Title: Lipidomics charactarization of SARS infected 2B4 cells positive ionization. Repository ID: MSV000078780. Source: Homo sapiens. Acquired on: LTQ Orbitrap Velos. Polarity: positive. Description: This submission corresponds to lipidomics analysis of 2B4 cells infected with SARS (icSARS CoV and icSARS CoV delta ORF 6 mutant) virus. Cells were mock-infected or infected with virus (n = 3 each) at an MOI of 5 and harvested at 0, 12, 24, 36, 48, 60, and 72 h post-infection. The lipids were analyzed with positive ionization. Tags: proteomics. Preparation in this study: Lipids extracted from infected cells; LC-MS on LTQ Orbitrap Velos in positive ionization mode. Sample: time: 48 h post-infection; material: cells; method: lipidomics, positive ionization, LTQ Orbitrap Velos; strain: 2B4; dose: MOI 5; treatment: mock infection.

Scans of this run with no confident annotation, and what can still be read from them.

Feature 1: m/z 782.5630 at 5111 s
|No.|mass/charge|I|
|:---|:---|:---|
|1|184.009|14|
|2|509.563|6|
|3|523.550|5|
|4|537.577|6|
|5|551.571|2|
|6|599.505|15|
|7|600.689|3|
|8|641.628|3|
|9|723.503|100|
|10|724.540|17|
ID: Best ion formula, uncertain: C42H82NNaO8P+. A better scan would help confirm this. Some main peaks are unassigned, so the spectrum may be mixed.

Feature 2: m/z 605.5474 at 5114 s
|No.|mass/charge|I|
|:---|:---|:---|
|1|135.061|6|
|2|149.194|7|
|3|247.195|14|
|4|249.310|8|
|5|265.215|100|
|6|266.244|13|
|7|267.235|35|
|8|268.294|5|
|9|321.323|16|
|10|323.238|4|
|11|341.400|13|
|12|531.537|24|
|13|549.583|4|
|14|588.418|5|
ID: Best ion formula, uncertain: C39H73O4+. A better scan would help confirm this.

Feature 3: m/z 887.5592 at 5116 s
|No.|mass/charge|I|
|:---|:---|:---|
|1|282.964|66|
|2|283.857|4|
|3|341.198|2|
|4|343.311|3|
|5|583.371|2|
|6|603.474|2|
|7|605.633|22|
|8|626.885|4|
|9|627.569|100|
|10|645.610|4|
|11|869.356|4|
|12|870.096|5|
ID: A weak lead: PI 38:4, C47H83O13P, [M+H]+. A better scan would help confirm this.
Peak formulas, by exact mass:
  627.569 C42H75O3+

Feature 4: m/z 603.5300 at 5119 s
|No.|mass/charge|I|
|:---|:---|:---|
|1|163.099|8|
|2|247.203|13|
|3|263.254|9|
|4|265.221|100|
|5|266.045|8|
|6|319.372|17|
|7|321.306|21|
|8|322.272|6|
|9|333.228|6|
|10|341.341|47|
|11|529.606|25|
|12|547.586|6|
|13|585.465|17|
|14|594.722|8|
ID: Best ion formula, uncertain: C39H71O4+. A better scan would help confirm this.

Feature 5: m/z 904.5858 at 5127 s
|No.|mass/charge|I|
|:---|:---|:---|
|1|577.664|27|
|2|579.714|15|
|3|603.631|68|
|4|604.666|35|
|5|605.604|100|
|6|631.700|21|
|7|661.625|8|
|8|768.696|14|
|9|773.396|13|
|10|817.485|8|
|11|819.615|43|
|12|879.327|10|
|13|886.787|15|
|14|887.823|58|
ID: Best ion formula, uncertain: C47H87NO13P+.

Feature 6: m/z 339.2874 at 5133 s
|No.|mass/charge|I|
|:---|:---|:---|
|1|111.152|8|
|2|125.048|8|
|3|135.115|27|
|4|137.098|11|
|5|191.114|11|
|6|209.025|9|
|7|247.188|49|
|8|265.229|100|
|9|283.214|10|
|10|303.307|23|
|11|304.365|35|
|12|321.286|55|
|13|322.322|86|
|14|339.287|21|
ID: The ion is C21H39O3+. A better scan would help confirm this. Some main peaks are unassigned, so the spectrum may be mixed.

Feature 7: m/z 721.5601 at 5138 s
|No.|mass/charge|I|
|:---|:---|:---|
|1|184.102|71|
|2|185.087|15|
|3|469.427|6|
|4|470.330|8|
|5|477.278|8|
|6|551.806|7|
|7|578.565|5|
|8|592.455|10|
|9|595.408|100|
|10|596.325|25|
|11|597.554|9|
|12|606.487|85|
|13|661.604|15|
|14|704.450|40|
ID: Best ion formula, uncertain: C42H78N2O5P+. A better scan would help confirm this.

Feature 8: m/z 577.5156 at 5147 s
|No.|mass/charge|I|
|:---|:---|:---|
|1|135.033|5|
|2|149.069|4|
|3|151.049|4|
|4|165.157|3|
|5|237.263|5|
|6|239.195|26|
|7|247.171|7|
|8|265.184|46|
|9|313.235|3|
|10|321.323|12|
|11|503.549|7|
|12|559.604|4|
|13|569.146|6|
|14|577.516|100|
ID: Best ion formula, uncertain: C37H69O4+. A better scan would help confirm this.

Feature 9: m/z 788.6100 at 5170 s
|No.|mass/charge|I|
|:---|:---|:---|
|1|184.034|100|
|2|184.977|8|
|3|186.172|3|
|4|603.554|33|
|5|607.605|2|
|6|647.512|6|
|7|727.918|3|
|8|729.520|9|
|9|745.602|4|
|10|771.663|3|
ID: Best ion formula, uncertain: C44H87NO8P+. A better scan would help confirm this.

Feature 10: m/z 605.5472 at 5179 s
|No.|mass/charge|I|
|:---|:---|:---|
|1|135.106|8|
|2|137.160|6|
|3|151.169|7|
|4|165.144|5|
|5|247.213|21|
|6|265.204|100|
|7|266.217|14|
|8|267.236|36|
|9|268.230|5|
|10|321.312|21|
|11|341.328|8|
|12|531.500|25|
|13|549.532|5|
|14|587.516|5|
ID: The ion is C39H73O4+. A better scan would help confirm this.

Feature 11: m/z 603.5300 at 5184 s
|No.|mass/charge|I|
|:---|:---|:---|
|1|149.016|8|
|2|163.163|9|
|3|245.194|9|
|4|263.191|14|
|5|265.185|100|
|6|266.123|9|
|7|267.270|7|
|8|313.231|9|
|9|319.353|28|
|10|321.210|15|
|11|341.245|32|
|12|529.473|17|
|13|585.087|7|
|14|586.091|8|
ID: Best ion formula, uncertain: C39H71O4+. A better scan would help confirm this. Some main peaks are unassigned, so the spectrum may be mixed.

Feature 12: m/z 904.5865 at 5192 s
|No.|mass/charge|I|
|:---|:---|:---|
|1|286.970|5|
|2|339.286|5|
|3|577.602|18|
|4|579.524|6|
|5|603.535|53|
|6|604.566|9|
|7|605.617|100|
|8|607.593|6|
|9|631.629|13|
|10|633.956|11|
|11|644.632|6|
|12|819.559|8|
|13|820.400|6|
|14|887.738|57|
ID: Best ion formula, uncertain: C47H87NO13P+.

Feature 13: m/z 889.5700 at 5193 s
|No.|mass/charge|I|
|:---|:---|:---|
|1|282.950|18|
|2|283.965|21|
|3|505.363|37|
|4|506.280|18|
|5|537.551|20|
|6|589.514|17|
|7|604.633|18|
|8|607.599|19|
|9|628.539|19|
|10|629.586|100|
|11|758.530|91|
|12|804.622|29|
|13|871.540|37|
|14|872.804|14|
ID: A weak lead: PI 38:3, C47H85O13P, [M+H]+. This ion alone may not settle the call.
Peak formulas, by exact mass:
  629.586 C42H77O3+
  628.539 C41H72O4+•
  607.599 C40H79O3+
  589.514 C38H69O4+
  505.363 C27H54O6P+

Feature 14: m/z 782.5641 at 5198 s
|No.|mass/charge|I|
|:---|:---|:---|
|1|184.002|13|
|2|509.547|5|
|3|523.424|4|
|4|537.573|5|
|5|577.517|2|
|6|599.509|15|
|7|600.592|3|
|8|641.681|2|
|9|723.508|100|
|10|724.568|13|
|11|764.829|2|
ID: The ion is C44H81NO8P+. A better scan would help confirm this. Some main peaks are unassigned, so the spectrum may be mixed.

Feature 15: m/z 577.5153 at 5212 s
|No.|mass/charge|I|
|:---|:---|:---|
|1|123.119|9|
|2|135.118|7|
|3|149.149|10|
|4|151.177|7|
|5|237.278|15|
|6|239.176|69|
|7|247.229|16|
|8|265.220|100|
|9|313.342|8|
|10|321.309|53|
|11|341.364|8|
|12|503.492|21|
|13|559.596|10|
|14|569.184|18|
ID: Best ion formula, uncertain: C37H69O4+. A better scan would help confirm this.

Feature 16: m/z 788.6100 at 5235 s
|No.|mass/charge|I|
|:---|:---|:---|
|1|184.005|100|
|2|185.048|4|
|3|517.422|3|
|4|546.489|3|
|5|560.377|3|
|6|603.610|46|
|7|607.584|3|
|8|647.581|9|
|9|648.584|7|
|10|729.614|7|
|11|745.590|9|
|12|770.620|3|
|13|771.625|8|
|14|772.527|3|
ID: Best ion formula, uncertain: C44H87NO8P+. A better scan would help confirm this.
Peak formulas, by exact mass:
  729.614 C43H86O6P+ loss of CHNO2

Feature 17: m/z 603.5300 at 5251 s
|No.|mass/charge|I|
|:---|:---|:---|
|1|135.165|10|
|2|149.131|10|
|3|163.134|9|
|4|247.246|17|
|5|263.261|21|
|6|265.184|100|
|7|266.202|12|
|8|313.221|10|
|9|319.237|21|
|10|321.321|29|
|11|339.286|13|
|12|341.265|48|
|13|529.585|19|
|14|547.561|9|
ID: Best ion formula, uncertain: C39H71O4+. Some main peaks are unassigned, so the spectrum may be mixed.

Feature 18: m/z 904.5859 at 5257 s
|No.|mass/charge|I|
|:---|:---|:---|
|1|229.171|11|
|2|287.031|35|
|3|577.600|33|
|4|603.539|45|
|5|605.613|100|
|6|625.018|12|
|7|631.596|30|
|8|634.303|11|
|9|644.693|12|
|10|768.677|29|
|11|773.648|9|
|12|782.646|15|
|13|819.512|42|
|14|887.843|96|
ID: Best ion formula, uncertain: C47H87NO13P+.

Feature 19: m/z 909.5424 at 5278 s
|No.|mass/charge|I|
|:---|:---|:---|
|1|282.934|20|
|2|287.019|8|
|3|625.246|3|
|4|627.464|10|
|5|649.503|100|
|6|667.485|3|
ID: Probably PI 38:4, C47H83O13P, as [M+Na]+.

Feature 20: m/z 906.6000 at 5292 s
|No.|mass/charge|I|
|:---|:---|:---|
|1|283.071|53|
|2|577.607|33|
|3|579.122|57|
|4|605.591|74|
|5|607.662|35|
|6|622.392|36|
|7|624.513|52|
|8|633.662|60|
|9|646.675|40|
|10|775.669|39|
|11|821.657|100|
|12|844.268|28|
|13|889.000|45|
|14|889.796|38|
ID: Best ion formula, uncertain: C47H89NO13P+. This ion alone may not settle the call.

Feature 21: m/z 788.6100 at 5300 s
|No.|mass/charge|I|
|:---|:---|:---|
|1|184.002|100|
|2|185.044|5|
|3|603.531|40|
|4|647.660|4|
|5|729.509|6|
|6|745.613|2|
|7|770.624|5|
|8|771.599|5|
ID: Best ion formula, uncertain: C44H87NO8P+. A better scan would help confirm this.

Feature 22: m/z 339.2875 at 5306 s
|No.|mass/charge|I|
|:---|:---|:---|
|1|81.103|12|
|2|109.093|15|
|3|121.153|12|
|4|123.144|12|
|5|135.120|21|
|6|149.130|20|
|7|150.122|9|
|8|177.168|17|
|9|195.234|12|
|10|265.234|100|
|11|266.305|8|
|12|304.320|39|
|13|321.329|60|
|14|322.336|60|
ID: The ion is C21H39O3+. A better scan would help confirm this. Some main peaks are unassigned, so the spectrum may be mixed.

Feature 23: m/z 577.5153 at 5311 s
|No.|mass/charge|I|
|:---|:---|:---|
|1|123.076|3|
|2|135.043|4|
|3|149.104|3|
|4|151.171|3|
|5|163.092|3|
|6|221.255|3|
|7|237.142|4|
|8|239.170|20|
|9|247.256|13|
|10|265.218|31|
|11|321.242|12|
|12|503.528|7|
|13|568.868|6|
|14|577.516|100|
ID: The ion is C37H69O4+. A better scan would help confirm this.

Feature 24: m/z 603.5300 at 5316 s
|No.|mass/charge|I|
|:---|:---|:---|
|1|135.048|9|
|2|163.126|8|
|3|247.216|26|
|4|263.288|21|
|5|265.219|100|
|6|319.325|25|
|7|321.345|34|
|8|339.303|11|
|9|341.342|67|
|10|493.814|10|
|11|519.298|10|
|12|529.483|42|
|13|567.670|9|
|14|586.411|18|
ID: The ion is C39H71O4+. A better scan would help confirm this. Some main peaks are unassigned, so the spectrum may be mixed.

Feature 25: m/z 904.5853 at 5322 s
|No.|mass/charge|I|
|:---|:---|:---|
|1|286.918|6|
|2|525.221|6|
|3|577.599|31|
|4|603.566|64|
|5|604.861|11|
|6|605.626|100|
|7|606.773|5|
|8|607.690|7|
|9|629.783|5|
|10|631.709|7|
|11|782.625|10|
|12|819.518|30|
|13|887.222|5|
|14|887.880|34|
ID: Best ion formula, uncertain: C47H87NO13P+.

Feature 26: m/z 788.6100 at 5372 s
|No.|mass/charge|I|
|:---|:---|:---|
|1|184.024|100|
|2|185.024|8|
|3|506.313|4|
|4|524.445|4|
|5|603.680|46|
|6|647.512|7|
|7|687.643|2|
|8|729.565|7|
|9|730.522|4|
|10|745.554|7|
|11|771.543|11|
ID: Best ion formula, uncertain: C44H87NO8P+. A better scan would help confirm this.

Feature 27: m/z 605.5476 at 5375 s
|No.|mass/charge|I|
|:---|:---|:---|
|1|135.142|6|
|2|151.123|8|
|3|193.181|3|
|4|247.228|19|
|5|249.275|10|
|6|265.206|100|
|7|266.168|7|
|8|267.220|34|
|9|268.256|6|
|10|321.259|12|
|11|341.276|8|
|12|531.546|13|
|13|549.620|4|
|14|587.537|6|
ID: Best ion formula, uncertain: C39H73O4+. A better scan would help confirm this.

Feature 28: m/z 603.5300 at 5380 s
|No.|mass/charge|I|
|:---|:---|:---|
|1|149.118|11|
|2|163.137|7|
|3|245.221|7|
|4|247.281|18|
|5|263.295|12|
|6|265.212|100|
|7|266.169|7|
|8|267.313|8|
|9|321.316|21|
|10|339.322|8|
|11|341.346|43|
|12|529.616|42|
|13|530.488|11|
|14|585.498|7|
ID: The ion is C39H71O4+. A better scan would help confirm this. Some main peaks are unassigned, so the spectrum may be mixed.

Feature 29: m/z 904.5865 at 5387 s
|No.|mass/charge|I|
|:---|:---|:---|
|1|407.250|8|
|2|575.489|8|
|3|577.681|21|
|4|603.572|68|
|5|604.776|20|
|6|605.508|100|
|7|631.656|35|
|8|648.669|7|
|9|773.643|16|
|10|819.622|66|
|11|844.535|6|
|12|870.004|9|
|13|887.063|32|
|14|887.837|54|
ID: Best ion formula, uncertain: C47H87NO13P+.

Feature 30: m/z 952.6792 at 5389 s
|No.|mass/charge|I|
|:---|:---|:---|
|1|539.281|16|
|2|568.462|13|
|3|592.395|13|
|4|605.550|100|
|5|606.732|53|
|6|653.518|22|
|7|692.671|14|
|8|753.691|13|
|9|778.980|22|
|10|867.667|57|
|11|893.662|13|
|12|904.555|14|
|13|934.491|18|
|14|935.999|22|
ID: A weak lead: PI 41:1, C50H95O13P, [M+NH4]+.
